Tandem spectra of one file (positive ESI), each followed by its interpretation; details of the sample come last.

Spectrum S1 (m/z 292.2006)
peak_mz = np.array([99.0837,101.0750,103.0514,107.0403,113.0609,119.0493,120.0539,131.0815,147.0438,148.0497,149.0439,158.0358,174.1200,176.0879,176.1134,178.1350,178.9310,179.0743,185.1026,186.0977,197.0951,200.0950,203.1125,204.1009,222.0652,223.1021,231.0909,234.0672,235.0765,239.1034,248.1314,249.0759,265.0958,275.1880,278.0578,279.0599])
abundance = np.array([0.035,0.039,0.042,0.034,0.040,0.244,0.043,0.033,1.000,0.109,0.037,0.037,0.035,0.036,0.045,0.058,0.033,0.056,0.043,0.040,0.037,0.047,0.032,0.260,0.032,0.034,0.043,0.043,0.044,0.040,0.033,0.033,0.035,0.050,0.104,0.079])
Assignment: Best ion formula, uncertain: C16H26N3O2+. May be an in-source fragment. (p = 0.62). Eluted at 3.7 min.
Peak assignments: 204.1009: C12H14NO2+ loss of C4H12N2; 147.0438: C9H7O2+; 119.0493: C8H7O+

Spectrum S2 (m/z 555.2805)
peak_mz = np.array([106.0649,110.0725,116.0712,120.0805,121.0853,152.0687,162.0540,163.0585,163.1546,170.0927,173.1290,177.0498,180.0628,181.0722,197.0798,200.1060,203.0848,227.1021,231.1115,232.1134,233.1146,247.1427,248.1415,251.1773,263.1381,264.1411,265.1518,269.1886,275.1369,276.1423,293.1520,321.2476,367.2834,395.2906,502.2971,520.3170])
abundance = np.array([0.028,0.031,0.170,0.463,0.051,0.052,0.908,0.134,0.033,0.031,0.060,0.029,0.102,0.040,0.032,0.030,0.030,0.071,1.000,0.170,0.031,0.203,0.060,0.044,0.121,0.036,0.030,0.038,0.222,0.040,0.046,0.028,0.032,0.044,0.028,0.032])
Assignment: Ion C29H39N4O7+, likely [M+H]+ of C29H38N4O7; structure open. (p = 0.84). Eluted at 4.8 min.
Peak assignments: 293.1520: C20H21O2+; 263.1381: C14H19N2O3+; 247.1427: C14H19N2O2+; 231.1115: C13H15N2O2+; 227.1021: C10H15N2O4+; 173.1290: C8H17N2O2+; 162.0540: C9H8NO2+; 120.0805: C8H10N+; 116.0712: C5H10NO2+
Candidates for C29H38N4O7 [M+H]+, with the chance of each: CC(C)CC(N)C(=O)NC(C(=O)NC(Cc1ccccc1)C(=O)N1CCCC1C(=O)O)C(O)c1ccc(O)cc1 (in silico), p=0.14; CC(C)CC(NC(=O)C(N)C(O)c1ccc(O)cc1)C(=O)NC(Cc1ccccc1)C(=O)N1CCCC1C(=O)O (in silico), p=0.03; something else, p=0.83

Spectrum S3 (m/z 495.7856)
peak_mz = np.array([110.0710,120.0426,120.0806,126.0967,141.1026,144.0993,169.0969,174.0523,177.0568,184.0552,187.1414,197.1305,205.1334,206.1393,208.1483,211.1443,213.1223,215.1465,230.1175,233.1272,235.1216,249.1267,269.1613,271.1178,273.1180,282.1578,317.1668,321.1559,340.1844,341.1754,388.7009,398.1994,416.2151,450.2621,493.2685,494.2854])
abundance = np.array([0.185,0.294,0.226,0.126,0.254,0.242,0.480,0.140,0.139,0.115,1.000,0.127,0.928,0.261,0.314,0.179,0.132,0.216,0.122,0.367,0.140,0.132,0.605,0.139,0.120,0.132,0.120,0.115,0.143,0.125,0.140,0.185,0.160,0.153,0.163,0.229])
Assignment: Low-mass fragments fit 169.0969 C8H13N2O2+, 120.0806 C8H10N+, 110.0710 C5H8N3+. Often a marker: 120.0806 (phenylalanine immonium), 110.0710 (histidine immonium); isomers are possible. No formula scored well. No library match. Eluted at 4.0 min.

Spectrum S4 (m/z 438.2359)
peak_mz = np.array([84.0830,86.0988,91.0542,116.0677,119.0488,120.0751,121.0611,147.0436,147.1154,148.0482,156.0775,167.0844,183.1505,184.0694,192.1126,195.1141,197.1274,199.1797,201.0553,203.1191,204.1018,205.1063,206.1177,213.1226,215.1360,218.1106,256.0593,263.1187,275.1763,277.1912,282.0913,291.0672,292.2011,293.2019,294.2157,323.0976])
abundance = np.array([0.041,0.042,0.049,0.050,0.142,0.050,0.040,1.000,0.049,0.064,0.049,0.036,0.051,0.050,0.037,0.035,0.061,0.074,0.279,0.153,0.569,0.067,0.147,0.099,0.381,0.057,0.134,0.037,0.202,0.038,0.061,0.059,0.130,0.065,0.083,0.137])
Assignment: Tentatively Dicoumaroyl Spermidine, O=C(C=Cc1ccc(O)cc1)NCCCCNCCCNC(=O)C=Cc1ccc(O)cc1 or a related isomer (C25H31N3O4, [M+H]+). (p = 0.55). Eluted at 3.7 min.
Peak assignments: 292.2011: C16H26N3O2+; 256.0593: C14H10NO4+; 213.1226: C10H17N2O3+; 206.1177: C12H16NO2+; 204.1018: C12H14NO2+; 199.1797: C11H23N2O+; 197.1274: C10H17N2O2+; 147.1154: C11H15+; 147.0436: C9H7O2+; 121.0611: C3H9N2O3+; 119.0488: C8H7O+; 91.0542: C7H7+
Candidates for C25H31N3O4 [M+H]+, with the chance of each: Dicoumaroyl Spermidine, O=C(C=Cc1ccc(O)cc1)NCCCCNCCCNC(=O)C=Cc1ccc(O)cc1, p=0.25; O=C1CC(c2ccc(O)cc2)NCCCN(C(=O)C=Cc2ccc(O)cc2)CCCCN1, p=0.11; O=C1CC(c2ccc(O)cc2)NCCCCN(C(=O)C=Cc2ccc(O)cc2)CCCN1 (in silico), p=0.03; something else, p=0.61

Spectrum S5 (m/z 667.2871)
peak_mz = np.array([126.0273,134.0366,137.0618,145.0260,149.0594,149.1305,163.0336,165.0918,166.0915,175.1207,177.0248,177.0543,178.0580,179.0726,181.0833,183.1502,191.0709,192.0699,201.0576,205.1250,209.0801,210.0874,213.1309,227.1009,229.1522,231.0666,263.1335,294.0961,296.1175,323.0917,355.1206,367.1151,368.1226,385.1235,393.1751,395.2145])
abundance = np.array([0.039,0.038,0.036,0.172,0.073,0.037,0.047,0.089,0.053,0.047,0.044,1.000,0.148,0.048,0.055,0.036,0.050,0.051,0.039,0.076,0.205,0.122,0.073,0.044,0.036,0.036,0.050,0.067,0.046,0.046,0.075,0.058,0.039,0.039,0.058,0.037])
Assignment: Best ion formula, uncertain: C35H43N2O11+. (p = 0.75). Eluted at 4.2 min.
Peak assignments: 393.1751: C17H29O10+; 367.1151: C21H19O6+; 355.1206: C26H15N2+; 323.0917: C19H15O5+; 294.0961: C14H16NO6+; 210.0874: C11H14O4+•; 209.0801: C11H13O4+; 177.0543: C10H9O3+; 163.0336: C4H7N2O5+; 149.0594: C9H9O2+

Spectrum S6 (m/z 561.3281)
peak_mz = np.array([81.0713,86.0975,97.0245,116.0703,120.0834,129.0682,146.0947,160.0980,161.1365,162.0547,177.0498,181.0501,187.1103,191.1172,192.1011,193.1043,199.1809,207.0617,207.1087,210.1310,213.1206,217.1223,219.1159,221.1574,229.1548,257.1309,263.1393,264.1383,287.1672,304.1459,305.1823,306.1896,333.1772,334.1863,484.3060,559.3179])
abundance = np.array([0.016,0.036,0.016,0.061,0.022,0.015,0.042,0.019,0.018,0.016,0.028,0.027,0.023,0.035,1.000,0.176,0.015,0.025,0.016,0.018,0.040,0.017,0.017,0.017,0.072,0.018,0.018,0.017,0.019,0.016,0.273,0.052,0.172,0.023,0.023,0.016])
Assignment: Best ion formula, uncertain: C29H45N4O7+. (p = 0.62). Eluted at 4.1 min.
Peak assignments: 306.1896: C14H28NO6+; 229.1548: C11H21N2O3+; 192.1011: C11H14NO2+; 116.0703: C5H10NO2+

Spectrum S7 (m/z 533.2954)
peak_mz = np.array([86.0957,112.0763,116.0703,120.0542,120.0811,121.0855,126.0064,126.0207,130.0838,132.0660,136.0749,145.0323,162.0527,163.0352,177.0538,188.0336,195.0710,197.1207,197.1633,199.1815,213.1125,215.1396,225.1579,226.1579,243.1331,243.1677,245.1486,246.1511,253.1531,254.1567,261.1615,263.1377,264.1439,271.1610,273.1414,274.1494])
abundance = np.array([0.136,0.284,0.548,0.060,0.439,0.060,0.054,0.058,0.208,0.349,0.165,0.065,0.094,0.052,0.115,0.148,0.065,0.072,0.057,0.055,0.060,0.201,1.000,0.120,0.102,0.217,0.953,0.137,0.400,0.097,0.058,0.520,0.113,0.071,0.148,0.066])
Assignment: Ion C27H41N4O7+, likely [M+H]+ of C27H40N4O7; structure open. (p = 0.72). Eluted at 3.7 min.
Peak assignments: 271.1610: C8H23N4O6+; 263.1377: C14H19N2O3+; 253.1531: C13H21N2O3+; 245.1486: C11H21N2O4+; 243.1331: C11H19N2O4+; 226.1579: C16H20N+; 195.0710: C4H11N4O5+; 188.0336: C10H6NO3+; 177.0538: C10H9O3+; 163.0352: C4H7N2O5+; 136.0749: C8H10NO+; 132.0660: C5H10NO3+; 120.0811: C8H10N+; 116.0703: C5H10NO2+; 112.0763: C6H10NO+; 86.0957: C5H12N+

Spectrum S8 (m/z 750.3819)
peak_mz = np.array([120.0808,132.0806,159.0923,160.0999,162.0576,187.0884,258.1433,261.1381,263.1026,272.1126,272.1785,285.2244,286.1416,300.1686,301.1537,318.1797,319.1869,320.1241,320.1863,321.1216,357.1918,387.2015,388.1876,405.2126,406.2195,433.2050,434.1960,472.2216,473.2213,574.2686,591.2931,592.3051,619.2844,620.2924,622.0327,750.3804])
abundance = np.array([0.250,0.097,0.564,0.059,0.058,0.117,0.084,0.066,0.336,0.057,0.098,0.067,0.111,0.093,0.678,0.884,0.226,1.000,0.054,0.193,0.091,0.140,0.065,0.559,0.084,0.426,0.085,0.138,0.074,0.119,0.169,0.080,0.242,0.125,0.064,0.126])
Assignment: Ion C38H52N7O9+, likely [M+H]+ of C38H51N7O9; structure open. (p = 0.88). Eluted at 4.7 min.
Peak assignments: 750.3804: C38H52N7O9+ (precursor); 620.2924: C34H42N3O8+; 619.2844: C32H39N6O7+; 592.3051: C27H42N7O8+; 574.2686: C36H36N3O4+; 472.2216: C28H30N3O4+; 434.1960: C26H28NO5+; 406.2195: C18H28N7O4+; 388.1876: C21H22N7O+; 357.1918: C19H25N4O3+; 321.1216: C19H17N2O3+; 318.1797: C17H24N3O3+; 301.1537: C17H21N2O3+; 261.1381: C18H17N2+; 258.1433: C11H20N3O4+; 132.0806: C9H10N+; 120.0808: C8H10N+

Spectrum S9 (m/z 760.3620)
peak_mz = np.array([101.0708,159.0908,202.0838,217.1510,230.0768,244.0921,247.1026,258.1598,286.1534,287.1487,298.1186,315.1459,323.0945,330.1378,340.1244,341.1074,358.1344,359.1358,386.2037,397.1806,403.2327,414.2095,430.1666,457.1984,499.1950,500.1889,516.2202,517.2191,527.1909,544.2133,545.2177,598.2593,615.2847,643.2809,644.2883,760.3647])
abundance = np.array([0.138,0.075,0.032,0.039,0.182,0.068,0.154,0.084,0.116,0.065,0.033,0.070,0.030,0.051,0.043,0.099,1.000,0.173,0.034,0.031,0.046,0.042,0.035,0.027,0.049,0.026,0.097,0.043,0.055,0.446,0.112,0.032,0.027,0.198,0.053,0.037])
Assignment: Ion C34H50N9O11+, likely [M+H]+ of C34H49N9O11; structure open. (p = 0.88). Eluted at 3.8 min.
Peak assignments: 760.3647: C34H50N9O11+ (precursor); 644.2883: C31H42N5O10+; 643.2809: C29H39N8O9+; 544.2133: C24H30N7O8+; 499.1950: C27H31O9+; 330.1378: C11H24NO10+; 286.1534: C16H20N3O2+; 258.1598: C15H20N3O+; 247.1026: C8H15N4O5+; 244.0921: C9H14N3O5+; 159.0908: C10H11N2+; 101.0708: C4H9N2O+
Candidates for C34H49N9O11 [M+H]+, with the chance of each: CC(C)C(NC(=O)C(NC(=O)C(Cc1c[nH]c2ccccc12)NC(=O)C(CCC(N)=O)NC(=O)C(CC(=O)O)NC(=O)C(N)CC(N)=O)C(C)C)C(=O)O (in silico), p=0.20; something else, p=0.80

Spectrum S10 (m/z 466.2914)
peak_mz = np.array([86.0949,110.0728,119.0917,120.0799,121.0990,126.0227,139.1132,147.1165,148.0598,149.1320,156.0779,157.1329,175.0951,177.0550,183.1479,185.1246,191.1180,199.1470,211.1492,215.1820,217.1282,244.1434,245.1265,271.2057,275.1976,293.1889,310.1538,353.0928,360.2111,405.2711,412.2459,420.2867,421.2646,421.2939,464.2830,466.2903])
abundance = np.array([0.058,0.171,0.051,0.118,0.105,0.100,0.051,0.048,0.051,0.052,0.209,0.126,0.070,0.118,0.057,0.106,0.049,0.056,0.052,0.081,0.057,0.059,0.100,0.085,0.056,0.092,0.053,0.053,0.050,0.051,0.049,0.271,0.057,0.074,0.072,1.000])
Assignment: Neutral losses: CH2O2 to 420.2867. Low-mass fragments fit 157.1329 C8H17N2O+, 149.1320 C11H17+, 147.1165 C11H15+, 120.0799 C8H10N+. Often a marker: 120.0799 (phenylalanine immonium); isomers are possible. No formula scored well. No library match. Eluted at 4.6 min.

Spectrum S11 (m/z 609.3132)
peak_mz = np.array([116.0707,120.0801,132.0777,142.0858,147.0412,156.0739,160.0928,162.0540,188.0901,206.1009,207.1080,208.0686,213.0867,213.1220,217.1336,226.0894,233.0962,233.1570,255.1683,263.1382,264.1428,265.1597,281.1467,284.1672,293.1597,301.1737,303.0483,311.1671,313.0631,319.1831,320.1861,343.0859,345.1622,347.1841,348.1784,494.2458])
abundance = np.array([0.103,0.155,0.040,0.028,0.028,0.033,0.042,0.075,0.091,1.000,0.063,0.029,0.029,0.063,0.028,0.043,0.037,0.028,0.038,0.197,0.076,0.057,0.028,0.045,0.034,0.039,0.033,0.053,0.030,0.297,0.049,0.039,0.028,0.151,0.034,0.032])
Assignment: Low-mass fragments fit 120.0801 C8H10N+, 116.0707 C5H10NO2+. Often a marker: 120.0801 (phenylalanine immonium); isomers are possible. No formula scored well. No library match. Eluted at 3.6 min.

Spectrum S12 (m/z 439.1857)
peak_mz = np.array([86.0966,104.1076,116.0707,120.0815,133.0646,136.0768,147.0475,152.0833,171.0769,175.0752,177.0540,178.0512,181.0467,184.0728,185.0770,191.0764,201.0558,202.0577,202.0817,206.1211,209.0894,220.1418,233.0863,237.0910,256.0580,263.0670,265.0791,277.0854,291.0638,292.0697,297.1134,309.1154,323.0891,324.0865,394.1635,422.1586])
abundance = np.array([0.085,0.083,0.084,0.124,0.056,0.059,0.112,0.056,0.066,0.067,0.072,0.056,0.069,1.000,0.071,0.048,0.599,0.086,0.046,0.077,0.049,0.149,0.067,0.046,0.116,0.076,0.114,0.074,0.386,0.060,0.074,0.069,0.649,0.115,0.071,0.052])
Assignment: Low-mass fragments fit 116.0707 C5H10NO2+, 86.0966 C5H12N+. No formula scored well. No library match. Eluted at 3.6 min.

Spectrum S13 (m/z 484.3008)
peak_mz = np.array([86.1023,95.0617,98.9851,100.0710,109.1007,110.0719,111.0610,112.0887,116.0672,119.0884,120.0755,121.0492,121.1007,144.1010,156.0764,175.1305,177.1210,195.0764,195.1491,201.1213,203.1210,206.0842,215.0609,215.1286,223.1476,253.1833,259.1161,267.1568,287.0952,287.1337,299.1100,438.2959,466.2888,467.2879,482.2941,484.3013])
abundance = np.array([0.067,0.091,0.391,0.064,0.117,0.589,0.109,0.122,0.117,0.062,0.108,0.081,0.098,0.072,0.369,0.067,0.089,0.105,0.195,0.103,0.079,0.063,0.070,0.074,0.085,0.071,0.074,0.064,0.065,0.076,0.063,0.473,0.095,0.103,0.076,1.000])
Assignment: Neutral losses: H2O to 466.2888, CH2O2 to 438.2959. Low-mass fragments fit 156.0764 C6H10N3O2+, 121.1007 C9H13+, 109.1007 C8H13+. No formula scored well. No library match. Eluted at 4.1 min.

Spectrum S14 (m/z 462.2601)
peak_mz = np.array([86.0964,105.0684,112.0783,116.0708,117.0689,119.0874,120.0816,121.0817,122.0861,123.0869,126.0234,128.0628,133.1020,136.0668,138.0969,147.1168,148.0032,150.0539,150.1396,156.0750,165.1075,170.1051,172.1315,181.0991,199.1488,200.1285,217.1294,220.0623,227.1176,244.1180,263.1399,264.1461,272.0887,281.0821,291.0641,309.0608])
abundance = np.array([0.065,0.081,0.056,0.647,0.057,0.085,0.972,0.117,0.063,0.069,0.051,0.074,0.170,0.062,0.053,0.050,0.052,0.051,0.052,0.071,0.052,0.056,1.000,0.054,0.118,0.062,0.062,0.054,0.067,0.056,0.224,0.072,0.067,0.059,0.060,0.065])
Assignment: Best ion formula, uncertain: C24H36N3O6+. A better scan would help confirm this. Eluted at 4.3 min.

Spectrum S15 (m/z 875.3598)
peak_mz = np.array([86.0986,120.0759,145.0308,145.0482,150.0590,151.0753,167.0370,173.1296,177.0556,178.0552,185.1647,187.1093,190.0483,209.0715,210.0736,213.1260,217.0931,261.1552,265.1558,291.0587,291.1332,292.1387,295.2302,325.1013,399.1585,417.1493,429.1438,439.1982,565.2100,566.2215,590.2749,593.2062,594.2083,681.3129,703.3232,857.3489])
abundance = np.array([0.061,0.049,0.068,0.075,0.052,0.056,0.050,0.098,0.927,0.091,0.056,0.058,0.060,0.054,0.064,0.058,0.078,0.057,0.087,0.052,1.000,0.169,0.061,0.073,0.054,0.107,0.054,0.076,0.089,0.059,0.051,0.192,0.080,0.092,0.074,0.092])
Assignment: Best ion formula, uncertain: C46H55N2O15+. (p = 0.53). Eluted at 4.9 min.
Peak assignments: 857.3489: C46H53N2O14+ loss of H2O; 593.2062: C28H35NO13+•; 590.2749: C34H40NO8+; 566.2215: C27H36NO12+; 565.2100: C24H37O15+; 429.1438: C25H21N2O5+; 417.1493: C17H25N2O10+; 291.1332: C15H19N2O4+; 213.1260: C15H17O+; 185.1647: C10H21N2O+; 151.0753: C9H11O2+; 145.0482: C6H9O4+

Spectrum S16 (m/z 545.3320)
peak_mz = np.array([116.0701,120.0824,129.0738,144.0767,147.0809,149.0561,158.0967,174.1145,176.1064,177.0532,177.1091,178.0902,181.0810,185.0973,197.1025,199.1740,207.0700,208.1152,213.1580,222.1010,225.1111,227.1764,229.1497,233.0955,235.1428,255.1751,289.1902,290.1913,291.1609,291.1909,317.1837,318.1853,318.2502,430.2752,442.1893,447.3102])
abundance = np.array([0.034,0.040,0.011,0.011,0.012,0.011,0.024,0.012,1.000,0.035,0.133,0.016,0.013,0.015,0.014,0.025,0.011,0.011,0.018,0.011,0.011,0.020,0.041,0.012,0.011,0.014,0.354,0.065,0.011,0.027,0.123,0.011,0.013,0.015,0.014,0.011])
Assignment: Ion C29H45N4O6+, likely [M+H]+ of C29H44N4O6; structure open. (p = 0.76). Eluted at 4.4 min.
Peak assignments: 317.1837: C18H25N2O3+; 289.1902: C17H25N2O2+; 176.1064: C11H14NO+

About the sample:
Source: Mus musculus
Acquired on: maXis
Material: caecum
Method: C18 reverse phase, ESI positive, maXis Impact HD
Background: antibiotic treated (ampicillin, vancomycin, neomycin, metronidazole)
Health: healthy
Treatment: gavage of Glycocholic acid
Extract: methanol-water (7:3)
Title: Antibiotic Mice All Tissue
Accession: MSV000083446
